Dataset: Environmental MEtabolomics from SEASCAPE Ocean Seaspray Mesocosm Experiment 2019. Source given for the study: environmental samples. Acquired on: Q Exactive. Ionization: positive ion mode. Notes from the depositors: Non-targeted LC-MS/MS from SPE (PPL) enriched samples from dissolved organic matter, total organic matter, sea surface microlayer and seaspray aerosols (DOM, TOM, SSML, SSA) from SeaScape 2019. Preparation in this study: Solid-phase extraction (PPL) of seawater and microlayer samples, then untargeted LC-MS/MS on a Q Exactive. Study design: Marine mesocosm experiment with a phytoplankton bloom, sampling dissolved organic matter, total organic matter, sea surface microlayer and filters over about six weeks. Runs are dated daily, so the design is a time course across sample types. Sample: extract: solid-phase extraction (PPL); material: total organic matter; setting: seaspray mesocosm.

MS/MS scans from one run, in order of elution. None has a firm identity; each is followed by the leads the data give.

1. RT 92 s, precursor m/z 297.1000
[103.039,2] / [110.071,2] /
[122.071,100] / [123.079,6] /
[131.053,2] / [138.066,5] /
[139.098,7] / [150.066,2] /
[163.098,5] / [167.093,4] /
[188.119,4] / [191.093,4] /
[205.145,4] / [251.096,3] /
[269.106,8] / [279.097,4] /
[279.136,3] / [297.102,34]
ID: Likely formula C12H16N4O3S ([M+H]+, ion C12H17N4O3S+).
Peak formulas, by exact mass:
  m/z 122.071 C6H8N3+ (loss of C6H9NO3S)
  m/z 138.066 C6H8N3O+ (loss of C6H9NO2S)
  m/z 139.098 C6H11N4+ (loss of C6H6O3S)
  m/z 163.098 C8H11N4+ (loss of C4H6O3S)
  m/z 188.119 C11H14N3+ (loss of CH3NO3S)
  m/z 191.093 C9H11N4O+ (loss of C3H6O2S)
  m/z 205.145 C11H17N4+ (loss of CO3S)
  m/z 269.106 C11H17N4O2S+ (loss of CO)
  m/z 297.102 precursor

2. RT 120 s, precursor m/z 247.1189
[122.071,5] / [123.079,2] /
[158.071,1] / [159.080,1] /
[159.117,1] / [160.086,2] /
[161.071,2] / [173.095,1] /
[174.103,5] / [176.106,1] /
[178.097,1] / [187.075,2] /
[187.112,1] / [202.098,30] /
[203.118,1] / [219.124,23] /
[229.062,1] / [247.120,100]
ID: Likely formula C12H14N4O2 ([M+H]+, ion C12H15N4O2+).
Peak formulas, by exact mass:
  m/z 122.071 C6H8N3+ (loss of C6H7NO2)
  m/z 158.071 C9H8N3+ (loss of C3H7NO2)
  m/z 160.086 C9H10N3+ (loss of C3H5NO2)
  m/z 161.071 C9H9N2O+ (loss of C3H6N2O)
  m/z 174.103 C10H12N3+ (loss of C2H3NO2)
  m/z 202.098 C11H12N3O+ (loss of CH3NO)
  m/z 219.124 C11H15N4O+ (loss of CO)
  m/z 247.120 precursor

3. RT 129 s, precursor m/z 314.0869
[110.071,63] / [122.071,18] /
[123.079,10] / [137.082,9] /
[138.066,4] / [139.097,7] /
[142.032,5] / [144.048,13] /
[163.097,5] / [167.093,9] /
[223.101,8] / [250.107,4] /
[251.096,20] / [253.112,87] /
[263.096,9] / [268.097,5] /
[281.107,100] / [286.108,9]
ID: Small ions: 167.093 C7H11N4O+, 139.097 C6H11N4+, 137.082 C6H9N4+, 122.071 C6H8N3+, 110.071 C5H8N3+. Possible markers: 110.071 (histidine immonium). No formula scored well. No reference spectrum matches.

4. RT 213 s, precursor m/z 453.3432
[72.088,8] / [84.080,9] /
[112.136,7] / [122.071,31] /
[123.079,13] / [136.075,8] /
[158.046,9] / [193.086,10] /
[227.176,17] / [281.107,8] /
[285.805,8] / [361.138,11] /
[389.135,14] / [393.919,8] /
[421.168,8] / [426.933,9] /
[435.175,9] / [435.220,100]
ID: Small ions: 158.046 C7H4N5+, 122.071 C6H8N3+, 84.080 C5H10N+. No formula scored well. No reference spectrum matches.

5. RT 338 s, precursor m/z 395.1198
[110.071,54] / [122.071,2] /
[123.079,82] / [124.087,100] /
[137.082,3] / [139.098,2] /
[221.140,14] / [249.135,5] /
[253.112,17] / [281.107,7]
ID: Ranked ion formulas (unconfirmed): C16H19N4O8+ (81% of fragment height). The first would be C16H18N4O8 as [M+H]+. If C16H19N4O8+: main product ions: 249.135 C12H17N4O2+, 124.087 C6H10N3+, 110.071 C5H8N3+. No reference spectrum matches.

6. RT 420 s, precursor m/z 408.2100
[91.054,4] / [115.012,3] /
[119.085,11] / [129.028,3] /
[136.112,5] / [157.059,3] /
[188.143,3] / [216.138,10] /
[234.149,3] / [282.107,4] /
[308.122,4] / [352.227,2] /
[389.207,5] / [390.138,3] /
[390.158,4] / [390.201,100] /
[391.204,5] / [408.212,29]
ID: Small ions: 136.112 C9H14N+, 119.085 C9H11+. No formula scored well. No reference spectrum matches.

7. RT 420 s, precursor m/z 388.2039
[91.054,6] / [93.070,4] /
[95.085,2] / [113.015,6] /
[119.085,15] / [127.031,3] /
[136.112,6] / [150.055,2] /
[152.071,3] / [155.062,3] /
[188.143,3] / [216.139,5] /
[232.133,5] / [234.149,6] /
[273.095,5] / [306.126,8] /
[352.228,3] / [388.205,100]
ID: Tentative composition C23H31ClNO2+.
Peak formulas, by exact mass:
  m/z 91.054 C7H7+
  m/z 93.070 C7H9+
  m/z 95.085 C7H11+
  m/z 113.015 C6H6Cl+
  m/z 119.085 C9H11+
  m/z 127.031 C7H8Cl+
  m/z 136.112 C9H14N+
  m/z 150.055 C8H8NO2+
  m/z 152.071 C8H10NO2+
  m/z 155.062 C9H12Cl+
  m/z 188.143 C13H18N+
  m/z 216.139 C14H18NO+ (loss of C9H13ClO)
  m/z 232.133 C14H18NO2+ (loss of C9H13Cl)
  m/z 234.149 C14H20NO2+ (loss of C9H11Cl)
  m/z 306.126 C17H21ClNO2+ (loss of C6H10)
  m/z 352.228 C23H30NO2+ (loss of HCl)
  m/z 388.205 precursor

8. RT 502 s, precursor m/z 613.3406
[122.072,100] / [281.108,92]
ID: [M+Na]+ of C26H54O14, probably HO-PEG13-OH, OCCOCCOCCOCCOCCOCCOCCOCCOCCOCCOCCOCCOCCO. This ion alone may not settle the call.
Peak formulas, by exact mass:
  m/z 122.072 C8H10O+•
